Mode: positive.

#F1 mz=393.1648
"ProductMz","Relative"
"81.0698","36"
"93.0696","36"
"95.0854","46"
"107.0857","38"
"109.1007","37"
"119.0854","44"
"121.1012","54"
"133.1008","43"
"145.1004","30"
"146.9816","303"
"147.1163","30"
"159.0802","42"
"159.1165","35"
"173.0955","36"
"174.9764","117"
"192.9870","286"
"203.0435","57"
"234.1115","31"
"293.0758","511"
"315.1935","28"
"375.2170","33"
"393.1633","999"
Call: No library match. Tentative formulas, best first: C15H31NaO8P+ (85% of fragment height). By mass alone: 173.0955 C12H13O+, 159.1165 C12H15+, 147.1163 C11H15+, 133.1008 C10H13+, 121.1012 C9H13+, 119.0854 C9H11+, 109.1007 C8H13+, 107.0857 C8H11+, 95.0854 C7H11+, 93.0696 C7H9+, 81.0698 C6H9+. Retention time: 9.6 min.

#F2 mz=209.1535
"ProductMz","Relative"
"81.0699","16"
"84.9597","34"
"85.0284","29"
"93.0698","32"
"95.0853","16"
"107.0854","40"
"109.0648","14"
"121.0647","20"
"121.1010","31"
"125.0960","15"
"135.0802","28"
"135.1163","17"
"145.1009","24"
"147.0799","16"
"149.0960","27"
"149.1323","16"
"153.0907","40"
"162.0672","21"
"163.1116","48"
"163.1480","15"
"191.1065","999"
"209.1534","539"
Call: The ion is C13H21O2+. Much of the strong signal is not assigned to this ion. Retention time: 9.6 min.

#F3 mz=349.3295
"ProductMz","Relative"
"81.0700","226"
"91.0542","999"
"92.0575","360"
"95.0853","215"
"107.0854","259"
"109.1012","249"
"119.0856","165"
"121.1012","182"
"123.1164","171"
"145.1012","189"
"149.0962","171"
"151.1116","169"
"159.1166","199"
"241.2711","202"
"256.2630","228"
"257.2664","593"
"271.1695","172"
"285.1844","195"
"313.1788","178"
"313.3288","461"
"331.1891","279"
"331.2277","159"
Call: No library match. No confident formula. By mass alone: 149.0962 C10H13O+, 145.1012 C11H13+, 123.1164 C9H15+, 121.1012 C9H13+, 119.0856 C9H11+, 109.1012 C8H13+, 107.0854 C8H11+, 95.0853 C7H11+, 91.0542 C7H7+, 81.0700 C6H9+. Retention time: 9.6 min.

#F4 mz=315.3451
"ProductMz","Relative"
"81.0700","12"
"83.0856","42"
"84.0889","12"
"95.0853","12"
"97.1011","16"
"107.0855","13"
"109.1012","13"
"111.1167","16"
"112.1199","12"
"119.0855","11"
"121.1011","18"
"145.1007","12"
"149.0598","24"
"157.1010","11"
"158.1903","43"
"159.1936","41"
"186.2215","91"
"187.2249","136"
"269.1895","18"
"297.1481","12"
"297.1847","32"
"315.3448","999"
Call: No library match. No confident formula. By mass alone: 111.1167 C8H15+, 109.1012 C8H13+, 107.0855 C8H11+, 97.1011 C7H13+, 95.0853 C7H11+, 83.0856 C6H11+, 81.0700 C6H9+. Retention time: 9.6 min.

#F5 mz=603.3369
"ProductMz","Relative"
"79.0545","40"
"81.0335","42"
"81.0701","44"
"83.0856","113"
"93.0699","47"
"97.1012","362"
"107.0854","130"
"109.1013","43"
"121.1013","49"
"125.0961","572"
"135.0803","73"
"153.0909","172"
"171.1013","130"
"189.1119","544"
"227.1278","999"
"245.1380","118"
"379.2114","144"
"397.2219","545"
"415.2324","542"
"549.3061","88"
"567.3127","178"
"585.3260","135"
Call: Ion formula probably C30H51O12+. Retention time: 9.6 min.
Peak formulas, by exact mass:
- 79.0545 = C6H7+
- 81.0335 = C5H5O+
- 81.0701 = C6H9+
- 83.0856 = C6H11+
- 93.0699 = C7H9+
- 97.1012 = C7H13+
- 107.0854 = C8H11+
- 109.1013 = C8H13+
- 121.1013 = C9H13+
- 125.0961 = C8H13O+
- 135.0803 = C9H11O+
- 153.0909 = C9H13O2+
- 171.1013 = C9H15O3+
- 189.1119 = C9H17O4+
- 227.1278 = C12H19O4+
- 245.1380 = C12H21O5+
- 379.2114 = C21H31O6+
- 397.2219 = C21H33O7+
- 415.2324 = C21H35O8+
- 549.3061 = C30H45O9+ (3 H2O lost)
- 585.3260 = C30H49O11+ (H2O lost)

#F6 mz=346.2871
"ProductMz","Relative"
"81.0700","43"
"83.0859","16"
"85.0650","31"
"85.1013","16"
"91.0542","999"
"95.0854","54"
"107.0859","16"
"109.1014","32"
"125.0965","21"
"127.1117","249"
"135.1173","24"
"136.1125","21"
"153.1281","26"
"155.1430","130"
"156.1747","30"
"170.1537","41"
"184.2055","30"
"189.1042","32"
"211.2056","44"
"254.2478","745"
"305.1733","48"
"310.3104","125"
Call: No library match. No confident formula. Mass differences fit HCl to 310.3104. By mass alone: 155.1430 C10H19O+, 127.1117 C8H15O+, 95.0854 C7H11+, 91.0542 C7H7+. Retention time: 9.6 min.

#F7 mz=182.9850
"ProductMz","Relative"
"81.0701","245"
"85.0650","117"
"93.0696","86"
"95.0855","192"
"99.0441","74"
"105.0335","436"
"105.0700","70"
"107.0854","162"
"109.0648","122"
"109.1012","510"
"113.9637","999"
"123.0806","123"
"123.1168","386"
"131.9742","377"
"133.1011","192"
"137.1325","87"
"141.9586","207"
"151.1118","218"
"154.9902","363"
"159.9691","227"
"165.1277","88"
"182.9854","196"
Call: Likely iron adduct ion: FeC5H7N2O2+. A better scan would help confirm this. Retention time: 9.6 min.

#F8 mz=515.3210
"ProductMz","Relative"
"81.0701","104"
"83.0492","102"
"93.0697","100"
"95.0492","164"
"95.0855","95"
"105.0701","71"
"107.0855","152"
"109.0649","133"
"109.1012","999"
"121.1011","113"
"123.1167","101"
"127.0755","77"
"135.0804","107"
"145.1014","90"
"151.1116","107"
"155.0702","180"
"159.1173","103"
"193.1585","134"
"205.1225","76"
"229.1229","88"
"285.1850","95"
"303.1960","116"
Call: Likely formula C27H46O9 ([M+H]+, ion C27H47O9+). This ion alone may not settle the call. Retention time: 9.7 min.
Peak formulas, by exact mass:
- 81.0701 = C6H9+
- 83.0492 = C5H7O+
- 93.0697 = C7H9+
- 95.0492 = C6H7O+
- 95.0855 = C7H11+
- 105.0701 = C8H9+
- 107.0855 = C8H11+
- 109.0649 = C7H9O+
- 109.1012 = C8H13+
- 121.1011 = C9H13+
- 123.1167 = C9H15+
- 127.0755 = C7H11O2+
- 135.0804 = C9H11O+
- 145.1014 = C11H13+
- 151.1116 = C10H15O+
- 155.0702 = C8H11O3+
- 159.1173 = C12H15+
- 193.1585 = C13H21O+
- 205.1225 = C13H17O2+
- 229.1229 = C15H17O2+

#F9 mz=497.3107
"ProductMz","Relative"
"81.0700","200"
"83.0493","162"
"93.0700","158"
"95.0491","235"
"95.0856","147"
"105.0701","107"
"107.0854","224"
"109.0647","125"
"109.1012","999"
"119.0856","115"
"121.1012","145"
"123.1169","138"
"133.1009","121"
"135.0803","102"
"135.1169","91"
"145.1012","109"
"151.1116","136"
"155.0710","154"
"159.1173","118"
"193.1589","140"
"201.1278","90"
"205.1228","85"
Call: Likely formula C27H44O8 ([M+H]+, ion C27H45O8+). Retention time: 9.7 min.
Peak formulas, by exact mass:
- 81.0700 = C6H9+
- 83.0493 = C5H7O+
- 93.0700 = C7H9+
- 95.0491 = C6H7O+
- 95.0856 = C7H11+
- 105.0701 = C8H9+
- 107.0854 = C8H11+
- 109.0647 = C7H9O+
- 109.1012 = C8H13+
- 119.0856 = C9H11+
- 121.1012 = C9H13+
- 123.1169 = C9H15+
- 133.1009 = C10H13+
- 135.0803 = C9H11O+
- 135.1169 = C10H15+
- 145.1012 = C11H13+
- 151.1116 = C10H15O+
- 155.0710 = C8H11O3+
- 159.1173 = C12H15+
- 193.1589 = C13H21O+
- 201.1278 = C14H17O+
- 205.1228 = C13H17O2+

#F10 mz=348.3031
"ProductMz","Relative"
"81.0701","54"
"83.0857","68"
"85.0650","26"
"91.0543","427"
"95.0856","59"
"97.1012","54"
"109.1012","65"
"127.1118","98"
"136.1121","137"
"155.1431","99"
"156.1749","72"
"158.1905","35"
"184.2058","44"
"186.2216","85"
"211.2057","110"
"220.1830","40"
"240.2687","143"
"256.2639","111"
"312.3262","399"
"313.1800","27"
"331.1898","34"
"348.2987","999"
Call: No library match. No confident formula. Mass differences fit HCl to 312.3262. By mass alone: 158.1905 C10H24N+, 156.1749 C10H22N+, 136.1121 C9H14N+, 127.1118 C8H15O+, 109.1012 C8H13+, 97.1012 C7H13+, 95.0856 C7H11+, 91.0543 C7H7+, 85.0650 C5H9O+, 83.0857 C6H11+, 81.0701 C6H9+. Retention time: 9.7 min.

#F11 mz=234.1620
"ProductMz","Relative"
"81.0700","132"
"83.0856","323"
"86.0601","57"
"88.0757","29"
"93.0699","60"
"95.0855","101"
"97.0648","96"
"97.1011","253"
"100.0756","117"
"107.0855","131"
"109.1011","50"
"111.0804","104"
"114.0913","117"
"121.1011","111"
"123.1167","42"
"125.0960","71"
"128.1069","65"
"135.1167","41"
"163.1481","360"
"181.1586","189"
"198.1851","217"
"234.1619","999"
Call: Ion formula probably C12H25ClNO+. Retention time: 9.8 min.
Peak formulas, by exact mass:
- 81.0700 = C6H9+
- 83.0856 = C6H11+
- 86.0601 = C4H8NO+
- 88.0757 = C4H10NO+
- 93.0699 = C7H9+
- 95.0855 = C7H11+
- 97.0648 = C6H9O+
- 97.1011 = C7H13+
- 100.0756 = C5H10NO+
- 107.0855 = C8H11+
- 109.1011 = C8H13+
- 111.0804 = C7H11O+
- 114.0913 = C6H12NO+
- 121.1011 = C9H13+
- 123.1167 = C9H15+
- 125.0960 = C8H13O+
- 128.1069 = C7H14NO+
- 198.1851 = C12H24NO+ (HCl lost)
- 234.1619 = precursor

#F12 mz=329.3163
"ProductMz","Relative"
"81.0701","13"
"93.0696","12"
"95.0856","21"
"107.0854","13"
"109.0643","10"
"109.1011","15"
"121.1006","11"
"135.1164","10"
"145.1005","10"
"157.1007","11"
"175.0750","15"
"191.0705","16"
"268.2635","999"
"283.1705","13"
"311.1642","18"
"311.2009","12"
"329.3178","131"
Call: [M+H]+ of C19H40N2O2; probably N,N-dimethyl-3-(tetradecanoylamino)propan-1-amine oxide, CCCCCCCCCCCCCC(=O)NCCC[N+](C)(C)[O-] or a near isomer. Retention time: 9.8 min.
Peak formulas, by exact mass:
- 268.2635 = C17H34NO+ (C2H7NO lost)
- 329.3178 = precursor
Chance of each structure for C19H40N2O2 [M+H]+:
- N,N-dimethyl-3-(tetradecanoylamino)propan-1-amine oxide, CCCCCCCCCCCCCC(=O)NCCC[N+](C)(C)[O-], p=70%
- other, p=30%

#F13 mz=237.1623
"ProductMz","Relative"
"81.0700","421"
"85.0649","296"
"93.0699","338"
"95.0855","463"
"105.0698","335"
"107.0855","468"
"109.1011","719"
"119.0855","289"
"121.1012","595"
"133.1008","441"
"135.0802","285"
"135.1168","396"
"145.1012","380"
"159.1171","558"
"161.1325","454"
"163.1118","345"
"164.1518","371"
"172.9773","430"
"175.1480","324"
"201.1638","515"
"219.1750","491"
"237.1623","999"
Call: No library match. No confident formula. By mass alone: 161.1325 C12H17+, 159.1171 C12H15+, 145.1012 C11H13+, 135.1168 C10H15+, 133.1008 C10H13+, 121.1012 C9H13+, 119.0855 C9H11+, 109.1011 C8H13+, 107.0855 C8H11+, 105.0698 C8H9+, 95.0855 C7H11+, 93.0699 C7H9+, 81.0700 C6H9+. Retention time: 9.8 min.

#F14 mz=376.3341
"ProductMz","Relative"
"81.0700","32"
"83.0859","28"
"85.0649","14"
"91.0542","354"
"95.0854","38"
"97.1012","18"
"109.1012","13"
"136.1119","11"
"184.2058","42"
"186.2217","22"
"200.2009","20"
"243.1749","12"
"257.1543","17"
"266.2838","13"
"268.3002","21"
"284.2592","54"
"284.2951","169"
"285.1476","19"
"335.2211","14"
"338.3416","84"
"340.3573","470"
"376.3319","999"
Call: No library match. No confident formula. Mass differences fit HCl to 340.3573. By mass alone: 95.0854 C7H11+, 91.0542 C7H7+, 83.0859 C6H11+, 81.0700 C6H9+. Retention time: 9.9 min.

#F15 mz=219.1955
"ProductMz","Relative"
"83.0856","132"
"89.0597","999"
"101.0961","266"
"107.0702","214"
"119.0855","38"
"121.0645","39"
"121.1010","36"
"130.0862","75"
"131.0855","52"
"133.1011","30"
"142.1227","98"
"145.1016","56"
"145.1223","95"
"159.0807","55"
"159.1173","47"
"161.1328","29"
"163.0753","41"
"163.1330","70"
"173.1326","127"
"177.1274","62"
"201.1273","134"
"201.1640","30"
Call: Tentatively 1-[2-(2-butoxyethoxy)ethoxy]butane, CCCCOCCOCCOCCCC or a related isomer (C12H26O3, [M+H]+). Class: Organooxygen compounds. Retention time: 9.9 min.
Peak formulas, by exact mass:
- 83.0856 = C6H11+
- 101.0961 = C6H13O+
- 107.0702 = C4H11O3+
- 145.1223 = C8H17O2+ (C4H10O lost)
- 163.1330 = C8H19O3+ (C4H8 lost)

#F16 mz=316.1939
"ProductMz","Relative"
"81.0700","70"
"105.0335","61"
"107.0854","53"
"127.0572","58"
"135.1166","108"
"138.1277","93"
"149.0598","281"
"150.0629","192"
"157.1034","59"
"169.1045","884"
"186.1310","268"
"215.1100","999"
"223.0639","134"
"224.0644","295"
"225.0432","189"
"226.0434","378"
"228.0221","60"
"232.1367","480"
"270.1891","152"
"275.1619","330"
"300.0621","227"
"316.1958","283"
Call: Likely formula C16H29NO3S ([M+H]+, ion C16H30NO3S+). Retention time: 9.9 min.
Peak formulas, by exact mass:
- 81.0700 = C6H9+
- 105.0335 = C7H5O+
- 107.0854 = C8H11+
- 127.0572 = C7H11S+
- 135.1166 = C10H15+
- 138.1277 = C9H16N+
- 149.0598 = C9H9O2+
- 169.1045 = C10H17S+
- 186.1310 = C10H20NS+
- 215.1100 = C11H19O2S+
- 232.1367 = C11H22NO2S+ (C5H8O lost)
- 270.1891 = C15H28NOS+ (CH2O2 lost)
- 316.1958 = precursor

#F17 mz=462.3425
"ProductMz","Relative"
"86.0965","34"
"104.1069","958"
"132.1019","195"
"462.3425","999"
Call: Tentatively LDGCC 14:0, CCCCCCCCCCCCCC(=O)OCC(O)COC(OCC[N+](C)(C)C)C(=O)[O-] or a related isomer (C24H47NO7, [M+H]+). Retention time: 10.0 min.
Peak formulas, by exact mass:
- 104.1069 = C5H14NO+
- 132.1019 = C6H14NO2+
- 462.3425 = precursor
Chance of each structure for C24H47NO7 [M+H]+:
- LDGCC 14:0, CCCCCCCCCCCCCC(=O)OCC(O)COC(OCC[N+](C)(C)C)C(=O)[O-], p=63%
- other, p=37%

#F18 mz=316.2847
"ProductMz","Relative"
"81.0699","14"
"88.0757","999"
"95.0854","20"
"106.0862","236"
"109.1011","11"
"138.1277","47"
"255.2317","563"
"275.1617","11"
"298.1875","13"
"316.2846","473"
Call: [M+H]+ of C18H37NO3; probably N,N-bis(2-hydroxyethyl)tetradecanamide, CCCCCCCCCCCCCC(=O)N(CCO)CCO or a near isomer. Class: Fatty Acyls. Retention time: 10.0 min.
Peak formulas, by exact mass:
- 88.0757 = C4H10NO+
- 106.0862 = C4H12NO2+
- 138.1277 = C9H16N+
- 255.2317 = C16H31O2+ (C2H7NO lost)
- 316.2846 = precursor
Chance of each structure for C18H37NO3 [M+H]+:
- N,N-bis(2-hydroxyethyl)tetradecanamide, CCCCCCCCCCCCCC(=O)N(CCO)CCO, p=71%
- other, p=29%

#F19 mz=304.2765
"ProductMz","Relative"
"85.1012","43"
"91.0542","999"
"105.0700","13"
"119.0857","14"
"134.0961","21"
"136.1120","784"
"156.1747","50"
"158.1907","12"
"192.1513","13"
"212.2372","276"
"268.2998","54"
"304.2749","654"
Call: Ion formula probably C18H39ClN+. Retention time: 10.0 min.

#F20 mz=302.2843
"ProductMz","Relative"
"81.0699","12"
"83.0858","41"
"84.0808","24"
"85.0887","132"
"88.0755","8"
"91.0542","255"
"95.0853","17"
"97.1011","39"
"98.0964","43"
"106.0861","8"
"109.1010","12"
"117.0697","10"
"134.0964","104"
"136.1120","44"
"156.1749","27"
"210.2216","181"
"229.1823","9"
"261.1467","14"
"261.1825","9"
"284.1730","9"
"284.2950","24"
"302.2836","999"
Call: Likely formula C21H36N ([M]+, ion C21H36N+). Retention time: 10.1 min.
Peak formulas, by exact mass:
- 81.0699 = C6H9+
- 83.0858 = C6H11+
- 84.0808 = C5H10N+
- 91.0542 = C7H7+
- 95.0853 = C7H11+
- 97.1011 = C7H13+
- 98.0964 = C6H12N+
- 109.1010 = C8H13+
- 134.0964 = C9H12N+
- 136.1120 = C9H14N+
- 156.1749 = C10H22N+
- 210.2216 = C14H28N+ (C7H8 lost)
- 302.2836 = precursor
Chance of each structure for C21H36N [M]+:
- CCCCCCCCCC=CC[N+](C)(C)Cc1ccccc1 (in silico), p=21%
- other, p=79%

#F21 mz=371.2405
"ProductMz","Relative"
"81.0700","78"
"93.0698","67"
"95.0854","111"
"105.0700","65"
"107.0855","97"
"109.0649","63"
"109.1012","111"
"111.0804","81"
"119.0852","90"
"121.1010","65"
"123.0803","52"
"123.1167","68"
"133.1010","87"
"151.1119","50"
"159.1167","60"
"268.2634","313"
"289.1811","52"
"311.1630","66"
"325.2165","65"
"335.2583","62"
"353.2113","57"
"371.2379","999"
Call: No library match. No confident formula. By mass alone: 159.1167 C12H15+, 151.1119 C10H15O+, 133.1010 C10H13+, 123.1167 C9H15+, 123.0803 C8H11O+, 121.1010 C9H13+, 119.0852 C9H11+, 111.0804 C7H11O+, 109.1012 C8H13+, 109.0649 C7H9O+, 107.0855 C8H11+, 105.0700 C8H9+, 95.0854 C7H11+, 93.0698 C7H9+, 81.0700 C6H9+. Retention time: 10.1 min.

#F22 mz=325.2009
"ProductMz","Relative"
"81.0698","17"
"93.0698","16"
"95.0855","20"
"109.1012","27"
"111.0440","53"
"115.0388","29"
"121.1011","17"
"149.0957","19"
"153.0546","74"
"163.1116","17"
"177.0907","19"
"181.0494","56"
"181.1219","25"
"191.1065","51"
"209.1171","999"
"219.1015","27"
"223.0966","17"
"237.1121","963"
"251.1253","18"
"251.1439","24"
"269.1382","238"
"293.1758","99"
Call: Likely formula C18H28O5 ([M+H]+, ion C18H29O5+). Retention time: 10.1 min.
Peak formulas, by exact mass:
- 111.0440 = C6H7O2+
- 153.0546 = C8H9O3+
- 181.0494 = C9H9O4+
- 191.1065 = C12H15O2+
- 209.1171 = C12H17O3+
- 237.1121 = C13H17O4+ (C5H12O lost)
- 269.1382 = C14H21O5+ (C4H8 lost)

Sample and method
Source given for the study: environmental samples
Instrument: Q Exactive
Preparation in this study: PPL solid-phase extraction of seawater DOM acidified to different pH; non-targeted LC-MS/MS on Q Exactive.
Material: seawater dissolved organic matter
Extract: PPL solid-phase extraction at pH 5
Setting: coastal pier, seawater
Treatment: sample pH 5 before extraction
Study: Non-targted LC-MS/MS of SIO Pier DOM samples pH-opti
